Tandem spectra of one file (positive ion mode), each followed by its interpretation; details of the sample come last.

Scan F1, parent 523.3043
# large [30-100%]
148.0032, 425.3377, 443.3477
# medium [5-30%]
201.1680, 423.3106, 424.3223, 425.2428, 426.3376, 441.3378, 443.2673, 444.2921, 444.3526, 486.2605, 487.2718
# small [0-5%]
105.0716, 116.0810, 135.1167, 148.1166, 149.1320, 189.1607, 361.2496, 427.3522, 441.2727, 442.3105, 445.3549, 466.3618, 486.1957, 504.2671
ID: Ion C27H48NaO6S+, likely [M+Na]+ of C27H48O6S; structure open. Class: Steroids and steroid derivatives. This scan alone may not settle the call. It comes off at 5.9 min.
Fragment ions: 149.1320: C11H17+; 201.1680: C12H25S+; 425.3377: C27H46NaO2+ (H2O4S lost); 441.3378: C27H46NaO3+ (H2O3S lost); 443.3477: C27H48NaO3+ (SO3 lost)
Chance of each structure for C27H48O6S [M+Na]+: CC(C)CCCC(C)C1CCC2C3C(O)CC4CC(OS(=O)(=O)O)CCC4(C)C3CC(O)C12C (in silico) (0.10); CC(C)CCCC(C)C1CCC2C3CC(O)C4(O)CC(OS(=O)(=O)O)CCC4(C)C3CCC12C (0.04); none of these (0.86)

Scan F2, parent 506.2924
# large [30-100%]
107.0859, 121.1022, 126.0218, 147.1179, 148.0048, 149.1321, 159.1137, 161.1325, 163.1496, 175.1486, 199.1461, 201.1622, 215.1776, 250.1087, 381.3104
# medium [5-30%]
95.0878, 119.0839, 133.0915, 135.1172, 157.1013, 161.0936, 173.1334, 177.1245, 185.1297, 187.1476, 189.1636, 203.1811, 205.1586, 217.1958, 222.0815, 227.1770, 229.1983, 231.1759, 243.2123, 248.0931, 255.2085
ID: [M+Na]+ of C26H45NO5S; probably Taurolithocholic acid, CC(CCC(=O)NCCS(=O)(=O)O)C1CCC2C3CCC4CC(O)CCC4(C)C3CCC12C or a near isomer. This scan alone may not settle the call. It comes off at 5.4 min.
Fragment ions: 107.0859: C8H11+; 121.1022: C9H13+; 126.0218: C2H8NO3S+; 135.1172: C10H15+; 147.1179: C11H15+; 149.1321: C11H17+; 157.1013: C12H13+; 161.0936: C9H14NaO+; 161.1325: C12H17+; 163.1496: C12H19+; 173.1334: C13H17+; 175.1486: C13H19+; 177.1245: C10H18NaO+; 189.1636: C14H21+; 205.1586: C14H21O+; 222.0815: C8H16NO4S+; 229.1983: C14H29S+; 381.3104: C25H42NaO+
Chance of each structure for C26H45NO5S [M+Na]+: Taurolithocholic acid, CC(CCC(=O)NCCS(=O)(=O)O)C1CCC2C3CCC4CC(O)CCC4(C)C3CCC12C (0.17); CC(CCC(=O)NCCS(=O)(=O)O)C1CCC2C3C(O)CC4CCCCC4(C)C3CCC12C (0.06); CC(CCC(=O)NCCS(=O)(=O)O)C1CCC2C3CCC4CC(O)CCC4(C)C3CC(C)C12 (0.04); CCOS(=O)(=O)NC(=O)CCC(C)C1CCC2C3CCC4CC(O)CCC4(C)C3CCC12C (0.03); none of these (0.70)

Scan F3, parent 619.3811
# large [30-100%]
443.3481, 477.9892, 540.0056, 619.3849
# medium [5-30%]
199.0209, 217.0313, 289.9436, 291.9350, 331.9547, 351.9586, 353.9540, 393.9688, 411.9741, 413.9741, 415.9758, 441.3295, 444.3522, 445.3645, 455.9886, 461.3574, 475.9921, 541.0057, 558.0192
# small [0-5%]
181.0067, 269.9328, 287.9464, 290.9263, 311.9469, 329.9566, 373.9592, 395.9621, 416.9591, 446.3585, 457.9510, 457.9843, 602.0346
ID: Ion formula probably C33H56NaO9+. Much of the strong signal is not assigned to this ion. It comes off at 5.7 min.

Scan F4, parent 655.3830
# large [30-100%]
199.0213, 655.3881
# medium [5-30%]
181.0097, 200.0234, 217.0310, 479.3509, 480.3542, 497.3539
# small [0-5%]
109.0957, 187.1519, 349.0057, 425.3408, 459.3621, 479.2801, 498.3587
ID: Ion formula probably C36H56NaO9+. It comes off at 5.8 min.
Fragment ions: 181.0097: C6H6NaO5+; 217.0310: C6H10NaO7+; 479.2801: C28H40NaO5+; 497.3539: C30H50NaO4+; 655.3881: C36H56NaO9+ precursor

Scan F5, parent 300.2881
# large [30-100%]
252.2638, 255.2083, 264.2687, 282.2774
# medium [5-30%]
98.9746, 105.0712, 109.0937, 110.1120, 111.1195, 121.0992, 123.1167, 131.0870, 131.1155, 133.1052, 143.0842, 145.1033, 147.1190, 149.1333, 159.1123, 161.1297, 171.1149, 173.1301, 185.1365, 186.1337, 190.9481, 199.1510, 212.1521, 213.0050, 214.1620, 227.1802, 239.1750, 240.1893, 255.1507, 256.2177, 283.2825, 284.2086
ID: Composition C18H38NO2+; not identified further. Much of the strong signal is not assigned to this ion. It comes off at 5.5 min.

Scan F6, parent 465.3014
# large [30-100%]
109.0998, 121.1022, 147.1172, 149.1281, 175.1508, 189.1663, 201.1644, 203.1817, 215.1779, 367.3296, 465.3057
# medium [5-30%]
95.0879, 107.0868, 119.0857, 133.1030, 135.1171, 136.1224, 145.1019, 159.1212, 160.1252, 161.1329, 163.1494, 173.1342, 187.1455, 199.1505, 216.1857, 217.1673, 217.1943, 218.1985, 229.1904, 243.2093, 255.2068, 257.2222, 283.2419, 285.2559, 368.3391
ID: Ion C27H45O4S+, likely [M+H-2H2O]+ of C27H48O6S; structure open. Class: Steroids and steroid derivatives. It comes off at 6.1 min.
Fragment ions: 107.0868: C8H11+; 109.0998: C8H13+; 119.0857: C9H11+; 121.1022: C9H13+; 133.1030: C7H17S+; 135.1171: C10H15+; 145.1019: C11H13+; 147.1172: C11H15+; 159.1212: C9H19S+; 161.1329: C12H17+; 163.1494: C12H19+; 173.1342: C10H21S+; 175.1508: C10H23S+; 189.1663: C11H25S+; 199.1505: C12H23S+; 201.1644: C15H21+; 203.1817: C12H27S+; 215.1779: C16H23+; 217.1943: C16H25+; 243.2093: C18H27+; 285.2559: C21H33+; 465.3057: C27H45O4S+ precursor
Chance of each structure for C27H48O6S [M+H-2H2O]+: CC(C)C(CCC(C)C1CCC2C3C(O)CC4CC(O)CCC4(C)C3CCC12C)OS(=O)(=O)O (0.17); CC(CCCC(C)C1CCC2C3C(O)CC4CC(O)CCC4(C)C3CCC12C)COS(=O)(=O)O (in silico) (0.08); none of these (0.75)

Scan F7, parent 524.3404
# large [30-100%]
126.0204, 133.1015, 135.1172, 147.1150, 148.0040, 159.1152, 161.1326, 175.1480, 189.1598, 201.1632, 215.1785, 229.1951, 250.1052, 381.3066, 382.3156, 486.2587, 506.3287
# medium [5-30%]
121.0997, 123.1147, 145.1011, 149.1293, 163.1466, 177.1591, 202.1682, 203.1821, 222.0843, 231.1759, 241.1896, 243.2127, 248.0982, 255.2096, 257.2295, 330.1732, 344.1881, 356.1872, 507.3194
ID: Tentatively 3alpha,7alpha-dihydroxy-5beta-cholestan-26-oyl taurine, CC(CCCC(C)C1CCC2C3C(O)CC4CC(O)CCC4(C)C3CCC12C)C(=O)NCCS(=O)(=O)O or a related isomer (C29H51NO6S, [M+H-H2O]+). Class: Steroids and steroid derivatives. It comes off at 5.4 min.
Fragment ions: 121.0997: C9H13+; 123.1147: C9H15+; 126.0204: C2H8NO3S+; 133.1015: C10H13+; 135.1172: C10H15+; 145.1011: C11H13+; 147.1150: C11H15+; 159.1152: C12H15+; 161.1326: C12H17+; 163.1466: C12H19+; 175.1480: C13H19+; 201.1632: C15H21+; 203.1821: C12H27S+; 215.1785: C16H23+; 229.1951: C17H25+; 250.1052: C13H16NO4+; 255.2096: C19H27+; 257.2295: C16H33S+; 330.1732: C16H28NO4S+; 344.1881: C17H30NO4S+; 356.1872: C18H30NO4S+; 382.3156: C23H44NOS+; 506.3287: C29H48NO4S+ (H2O lost)
Chance of each structure for C29H51NO6S [M+H-H2O]+: 3alpha,7alpha-dihydroxy-5beta-cholestan-26-oyl taurine, CC(CCCC(C)C1CCC2C3C(O)CC4CC(O)CCC4(C)C3CCC12C)C(=O)NCCS(=O)(=O)O (0.41); none of these (0.59)

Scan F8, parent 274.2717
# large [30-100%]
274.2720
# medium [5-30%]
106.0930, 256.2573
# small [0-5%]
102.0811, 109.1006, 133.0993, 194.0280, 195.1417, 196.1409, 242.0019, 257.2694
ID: Ion formula probably C16H36NO2+. This scan alone may not settle the call. It comes off at 4.8 min.

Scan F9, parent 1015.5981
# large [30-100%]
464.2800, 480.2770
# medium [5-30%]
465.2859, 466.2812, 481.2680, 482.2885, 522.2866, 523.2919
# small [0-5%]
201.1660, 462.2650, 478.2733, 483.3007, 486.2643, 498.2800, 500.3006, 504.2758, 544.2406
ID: Ion formula probably C54H88NaO16+. Another ion of the same compound would help confirm this. It comes off at 4.7 min.

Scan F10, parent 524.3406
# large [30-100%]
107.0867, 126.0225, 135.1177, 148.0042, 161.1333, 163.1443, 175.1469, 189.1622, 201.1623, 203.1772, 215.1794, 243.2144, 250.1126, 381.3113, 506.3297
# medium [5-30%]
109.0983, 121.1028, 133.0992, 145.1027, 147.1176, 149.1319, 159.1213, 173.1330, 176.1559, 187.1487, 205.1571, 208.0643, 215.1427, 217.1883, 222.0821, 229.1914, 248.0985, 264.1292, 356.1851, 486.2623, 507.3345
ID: Tentatively 3alpha,7alpha-dihydroxy-5beta-cholestan-26-oyl taurine, CC(CCCC(C)C1CCC2C3C(O)CC4CC(O)CCC4(C)C3CCC12C)C(=O)NCCS(=O)(=O)O or a related isomer (C29H51NO6S, [M+H-H2O]+). Class: Steroids and steroid derivatives. It comes off at 5.4 min.
Fragment ions: 107.0867: C8H11+; 121.1028: C9H13+; 126.0225: C2H8NO3S+; 133.0992: C10H13+; 135.1177: C10H15+; 147.1176: C11H15+; 149.1319: C11H17+; 159.1213: C9H19S+; 161.1333: C12H17+; 173.1330: C13H17+; 175.1469: C13H19+; 187.1487: C14H19+; 189.1622: C14H21+; 201.1623: C15H21+; 203.1772: C15H23+; 205.1571: C14H21O+; 208.0643: C7H14NO4S+; 215.1427: C15H19O+; 215.1794: C16H23+; 243.2144: C15H31S+; 250.1126: C10H20NO4S+; 356.1851: C18H30NO4S+; 381.3113: C27H41O+; 506.3297: C29H48NO4S+ (H2O lost)
Chance of each structure for C29H51NO6S [M+H-H2O]+: 3alpha,7alpha-dihydroxy-5beta-cholestan-26-oyl taurine, CC(CCCC(C)C1CCC2C3C(O)CC4CC(O)CCC4(C)C3CCC12C)C(=O)NCCS(=O)(=O)O (0.41); none of these (0.59)

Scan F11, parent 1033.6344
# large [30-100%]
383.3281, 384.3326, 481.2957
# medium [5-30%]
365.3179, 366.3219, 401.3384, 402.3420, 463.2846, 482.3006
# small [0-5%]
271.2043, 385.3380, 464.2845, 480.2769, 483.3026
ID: Ion formula probably C54H97O14S2+. It comes off at 5.4 min.
Fragment ions: 271.2043: C19H27O+; 365.3179: C27H41+; 383.3281: C27H43O+; 401.3384: C27H45O2+

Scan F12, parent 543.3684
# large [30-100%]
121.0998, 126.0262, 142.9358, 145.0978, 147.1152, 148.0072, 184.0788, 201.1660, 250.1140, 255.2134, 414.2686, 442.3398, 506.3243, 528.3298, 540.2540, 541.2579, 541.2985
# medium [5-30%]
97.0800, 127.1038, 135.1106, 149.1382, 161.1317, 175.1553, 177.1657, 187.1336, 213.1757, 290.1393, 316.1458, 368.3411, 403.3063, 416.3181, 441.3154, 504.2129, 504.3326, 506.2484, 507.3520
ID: Ion formula probably C33H51O6+. This scan alone may not settle the call. Much of the strong signal is not assigned to this ion. It comes off at 5.7 min.

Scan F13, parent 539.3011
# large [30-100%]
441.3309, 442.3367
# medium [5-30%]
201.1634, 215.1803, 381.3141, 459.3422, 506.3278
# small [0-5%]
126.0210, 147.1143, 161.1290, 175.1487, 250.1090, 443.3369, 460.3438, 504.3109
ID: Ion C27H48NaO7S+, likely [M+Na]+ of C27H48O7S; structure open. Class: Steroids and steroid derivatives. It comes off at 5.4 min.
Fragment ions: 175.1487: C13H19+; 441.3309: C27H46NaO3+ (H2O4S lost); 459.3422: C27H48NaO4+ (SO3 lost)

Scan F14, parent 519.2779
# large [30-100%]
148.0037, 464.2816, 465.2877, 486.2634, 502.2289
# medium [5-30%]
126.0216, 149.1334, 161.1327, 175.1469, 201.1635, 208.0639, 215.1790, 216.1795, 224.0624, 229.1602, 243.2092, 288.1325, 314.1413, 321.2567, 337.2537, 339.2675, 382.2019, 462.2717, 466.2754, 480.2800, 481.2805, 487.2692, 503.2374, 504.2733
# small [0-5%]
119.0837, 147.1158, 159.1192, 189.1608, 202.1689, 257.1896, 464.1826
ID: Ion formula probably C27H44NaO6S+. Another ion of the same compound would help confirm this. Much of the strong signal is not assigned to this ion. It comes off at 4.4 min.

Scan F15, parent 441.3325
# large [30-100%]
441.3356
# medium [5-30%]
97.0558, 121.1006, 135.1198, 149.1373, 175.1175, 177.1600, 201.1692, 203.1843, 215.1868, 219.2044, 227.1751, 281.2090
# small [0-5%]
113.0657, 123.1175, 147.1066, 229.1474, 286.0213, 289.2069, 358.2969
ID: Ion formula probably C27H46NaO3+. This scan alone may not settle the call. It comes off at 5.5 min.

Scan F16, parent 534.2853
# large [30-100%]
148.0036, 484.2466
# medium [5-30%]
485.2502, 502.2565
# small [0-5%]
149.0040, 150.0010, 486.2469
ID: Ion formula probably C27H45NNaO6S+. This scan alone may not settle the call. It comes off at 5.2 min.
Fragment ions: 502.2565: C26H41NNaO5S+ (CH4O lost)

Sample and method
Source given for the study: animalia
Instrument: maXis
Preparation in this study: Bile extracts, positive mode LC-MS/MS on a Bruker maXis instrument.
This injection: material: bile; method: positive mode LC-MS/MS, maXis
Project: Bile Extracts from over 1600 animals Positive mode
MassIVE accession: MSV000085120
